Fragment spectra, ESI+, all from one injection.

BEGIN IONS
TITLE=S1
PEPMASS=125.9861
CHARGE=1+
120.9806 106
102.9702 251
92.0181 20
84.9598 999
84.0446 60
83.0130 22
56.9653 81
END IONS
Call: Reads as calcium adduct ion (CaC3H4NO2+). Retention time: 7.4 min.

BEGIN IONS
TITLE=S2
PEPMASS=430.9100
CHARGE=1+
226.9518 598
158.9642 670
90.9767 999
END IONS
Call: Reads as inorganic or metal-containing ion. Retention time: 7.3 min.

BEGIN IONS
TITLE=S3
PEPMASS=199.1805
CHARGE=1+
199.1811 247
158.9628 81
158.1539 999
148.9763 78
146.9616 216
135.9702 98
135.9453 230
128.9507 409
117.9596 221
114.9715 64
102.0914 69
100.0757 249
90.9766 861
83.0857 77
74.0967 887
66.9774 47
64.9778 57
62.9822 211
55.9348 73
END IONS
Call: Tentative composition C11H23N2O+. Retention time: 7.4 min.

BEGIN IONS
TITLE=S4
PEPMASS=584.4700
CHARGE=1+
443.0309 65
371.2267 102 C16H35O9+
324.8021 62
201.9980 59
177.1126 116 C8H17O4+
158.9640 104
144.9677 70
133.0855 548 C6H13O3+
92.0339 50
90.9768 85
89.0597 999 C4H9O2+
END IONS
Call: Tentatively CCCCCCCCCCCCCCOCCOCCOCCOCCOCCOCCOCCOCCO or a related isomer (C30H62O9, [M+NH4]+). Class: Organooxygen compounds. Retention time: 7.5 min.
Candidates for C30H62O9 [M+NH4]+, with the chance of each: 0.59 CCCCCCCCCCCCCCOCCOCCOCCOCCOCCOCCOCCOCCO; 0.41 not listed

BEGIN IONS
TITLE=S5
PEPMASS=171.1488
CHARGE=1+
171.1493 999 C9H19N2O+ precursor
167.0583 23
148.9770 111
147.9902 27
130.0613 131
106.9631 96
100.1121 44 C6H14N+ (C3H5NO lost)
89.0710 809 C3H9N2O+ (C6H10 lost)
88.9526 415
83.0856 109 C6H11+ (C3H8N2O lost)
79.9202 24
72.0446 569 C3H6NO+ (C6H13N lost)
62.9823 22
55.0546 27
END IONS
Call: [M+H]+ of C9H18N2O, probably 3-Cyclohexyl-1,1-dimethylurea, CN(C)C(=O)NC1CCCCC1. Retention time: 7.3 min.
Candidates for C9H18N2O [M+H]+, with the chance of each: 0.74 3-Cyclohexyl-1,1-dimethylurea, CN(C)C(=O)NC1CCCCC1; 0.26 not listed

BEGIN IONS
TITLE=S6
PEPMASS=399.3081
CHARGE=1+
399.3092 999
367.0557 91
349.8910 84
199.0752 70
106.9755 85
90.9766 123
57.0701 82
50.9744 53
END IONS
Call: The ion is C21H44NaO5+. Another ion of the same compound would help confirm this. Retention time: 7.3 min.

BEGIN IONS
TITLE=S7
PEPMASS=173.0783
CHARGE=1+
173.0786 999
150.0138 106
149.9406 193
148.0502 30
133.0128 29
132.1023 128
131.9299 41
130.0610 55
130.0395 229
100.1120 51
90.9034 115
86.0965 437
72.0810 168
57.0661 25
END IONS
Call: Formula: undetermined. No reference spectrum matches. Retention time: 7.4 min.

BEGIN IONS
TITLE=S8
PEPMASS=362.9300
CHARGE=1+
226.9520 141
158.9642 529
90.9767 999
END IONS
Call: Reads as salt cluster ion (C2H9O10SNa6+). Retention time: 7.6 min.

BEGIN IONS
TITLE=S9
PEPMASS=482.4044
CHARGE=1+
432.4204 23
326.7777 23
283.1741 450 C12H27O7+
278.8929 47
251.0735 23
226.9533 26
220.9345 24
177.1121 139
158.9642 48
133.0860 576
129.9879 27
121.9635 21
107.0709 22
90.9767 258
89.0598 999
80.9477 24
64.9778 107
END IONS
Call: Ion C25H56NO7+, likely [M+NH4]+ of C25H52O7; structure open. Class: Organooxygen compounds. Retention time: 7.2 min.
Candidates for C25H52O7 [M+NH4]+, with the chance of each: 0.23 CCCCCCCCCCCCCOCCOCCOCCOCCOCCOCCO; 0.09 CCCCCCCCCCCC(C)OCCOCCOCCOCCOCCOCCO (in silico); 0.68 not listed

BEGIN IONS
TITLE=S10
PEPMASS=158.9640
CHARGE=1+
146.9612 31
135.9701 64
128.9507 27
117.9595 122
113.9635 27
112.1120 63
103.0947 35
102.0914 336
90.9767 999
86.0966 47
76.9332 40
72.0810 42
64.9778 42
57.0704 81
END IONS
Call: Reads as inorganic or metal-containing ion. This scan alone may not settle the call. Retention time: 7.4 min.

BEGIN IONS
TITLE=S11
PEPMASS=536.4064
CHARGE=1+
536.4066 109 C28H59NO6P+ precursor
184.0735 140 C5H15NO4P+
125.0000 51 C2H6O4P+
105.1105 25
104.1070 999 C5H14NO+
86.0965 107 C5H12N+
60.0812 36
END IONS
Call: Likely the lipid LPC O-20:1 (C28H58NO6P, [M+H]+). Retention time: 7.3 min.

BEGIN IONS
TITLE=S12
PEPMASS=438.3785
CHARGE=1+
400.6704 26
271.8370 28
267.1142 25
239.1492 670 C10H23O6+
177.1119 27
166.8493 25
158.9643 46
151.0962 45 C6H15O4+
133.0859 680
109.8729 26
90.9766 189
89.0598 999
57.0706 25
END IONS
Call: Ion C23H52NO6+, likely [M+NH4]+ of C23H48O6; structure open. Class: Organooxygen compounds. Retention time: 7.2 min.
Candidates for C23H48O6 [M+NH4]+, with the chance of each: 0.13 2-[2-[2-[2-(2-tridecoxyethoxy)ethoxy]ethoxy]ethoxy]ethanol, CCCCCCCCCCCCCOCCOCCOCCOCCOCCO; 0.08 CCCCCCCCCCCC(C)OCCOCCOCCOCCOCCO (in silico); 0.03 CCCCCCCC(CCCCC)OCCOCCOCCOCCOCCO; 0.76 not listed

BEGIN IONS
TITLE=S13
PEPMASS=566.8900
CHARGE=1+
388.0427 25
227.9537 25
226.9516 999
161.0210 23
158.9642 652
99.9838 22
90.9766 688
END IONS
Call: Reads as inorganic or metal-containing ion. Retention time: 7.5 min.

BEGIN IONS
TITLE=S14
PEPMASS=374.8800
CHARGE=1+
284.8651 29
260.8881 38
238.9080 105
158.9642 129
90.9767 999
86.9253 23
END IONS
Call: Reads as inorganic or metal-containing ion. Retention time: 7.3 min.

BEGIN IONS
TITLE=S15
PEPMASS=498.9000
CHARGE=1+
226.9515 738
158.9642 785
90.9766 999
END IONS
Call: Reads as salt cluster ion (C7H3O10F6Na6+). Retention time: 7.6 min.

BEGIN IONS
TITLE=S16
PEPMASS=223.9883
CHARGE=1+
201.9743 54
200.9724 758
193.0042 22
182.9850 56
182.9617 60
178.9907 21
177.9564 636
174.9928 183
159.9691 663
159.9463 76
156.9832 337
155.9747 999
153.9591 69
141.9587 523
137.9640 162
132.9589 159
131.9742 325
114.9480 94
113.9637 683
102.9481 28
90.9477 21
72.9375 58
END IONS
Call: Reads as inorganic or metal-containing ion. Retention time: 7.2 min.

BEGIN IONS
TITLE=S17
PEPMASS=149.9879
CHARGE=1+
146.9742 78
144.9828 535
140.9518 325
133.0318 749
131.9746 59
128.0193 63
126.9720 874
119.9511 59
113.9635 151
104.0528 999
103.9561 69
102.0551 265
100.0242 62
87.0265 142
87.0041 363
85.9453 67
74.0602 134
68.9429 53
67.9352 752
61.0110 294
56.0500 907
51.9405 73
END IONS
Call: Reads as inorganic or metal-containing ion. This scan alone may not settle the call. Retention time: 7.4 min.

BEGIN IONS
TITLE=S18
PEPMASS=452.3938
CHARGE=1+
309.3720 52
239.1486 749 C10H23O6+
178.2242 42
133.0861 590
98.0824 45
90.9768 274
89.0598 999
78.9985 39
68.0817 48
END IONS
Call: [M+NH4]+ of C24H50O6; probably CCCCCCCCCCCCCCOCCOCCOCCOCCOCCO or a near isomer. Class: Organooxygen compounds. Retention time: 7.6 min.
Candidates for C24H50O6 [M+NH4]+, with the chance of each: 0.73 CCCCCCCCCCCCCCOCCOCCOCCOCCOCCO; 0.27 not listed

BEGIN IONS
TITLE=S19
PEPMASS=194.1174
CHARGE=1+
194.1176 999 C11H16NO2+ precursor
136.0477 19
135.0441 574 C8H7O2+ (C3H9N lost)
107.0492 30 C7H7O+ (C4H9NO lost)
58.0656 188 C3H8N+
END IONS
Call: Tentatively (4-carboxyphenyl)methyl-trimethylazanium, C[N+](C)(C)Cc1ccc(C(=O)O)cc1 (C11H16NO2, [M]+). Retention time: 7.5 min.
Candidates for C11H16NO2 [M]+, with the chance of each: 0.58 (4-carboxyphenyl)methyl-trimethylazanium, C[N+](C)(C)Cc1ccc(C(=O)O)cc1; 0.06 (3-carboxyphenyl)methyl-trimethylazanium, C[N+](C)(C)Cc1cccc(C(=O)O)c1; 0.36 not listed

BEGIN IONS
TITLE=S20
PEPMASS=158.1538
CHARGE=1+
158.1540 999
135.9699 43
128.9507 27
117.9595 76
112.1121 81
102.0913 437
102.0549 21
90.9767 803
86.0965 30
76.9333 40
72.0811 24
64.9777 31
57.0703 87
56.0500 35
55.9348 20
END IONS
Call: Ion C9H20NO+, likely [M+H]+ of C9H19NO; structure open. Retention time: 7.4 min.

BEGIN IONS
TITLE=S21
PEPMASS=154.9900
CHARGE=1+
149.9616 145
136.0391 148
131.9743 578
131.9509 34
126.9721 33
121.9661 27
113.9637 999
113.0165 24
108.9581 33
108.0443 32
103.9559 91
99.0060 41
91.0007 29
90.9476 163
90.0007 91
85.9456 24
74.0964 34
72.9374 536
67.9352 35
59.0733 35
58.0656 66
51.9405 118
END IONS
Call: Reads as inorganic or metal-containing ion. Retention time: 7.6 min.

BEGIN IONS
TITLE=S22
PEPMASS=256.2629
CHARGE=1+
256.2634 999 C16H34NO+ precursor
239.1486 41
133.0855 23
123.9317 11
116.1074 16 C6H14NO+
102.0913 59 C5H12NO+
89.0597 45
88.0757 119 C4H10NO+
74.0602 16 C3H8NO+
71.0858 24 C5H11+
69.0702 20 C5H9+
57.0703 48 C4H9+
57.0210 8
END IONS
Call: [M+H]+ of C16H33NO; probably Palmitamide, CCCCCCCCCCCCCCCC(N)=O or a near isomer. Class: Fatty Acyls. Retention time: 7.5 min.
Candidates for C16H33NO [M+H]+, with the chance of each: 0.86 Palmitamide, CCCCCCCCCCCCCCCC(N)=O; 0.14 not listed

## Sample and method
Organism: Homo sapiens
Instrument: Q Exactive
Preparation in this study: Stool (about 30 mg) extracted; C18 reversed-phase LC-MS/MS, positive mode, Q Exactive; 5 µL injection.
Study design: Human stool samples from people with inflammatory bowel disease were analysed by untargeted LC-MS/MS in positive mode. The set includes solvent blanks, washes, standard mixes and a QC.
Sample metadata: method: C18 reversed-phase, positive mode, Q Exactive; material: feces; clinical group: inflammatory bowel disease
Study: SEED - Hyperbaric
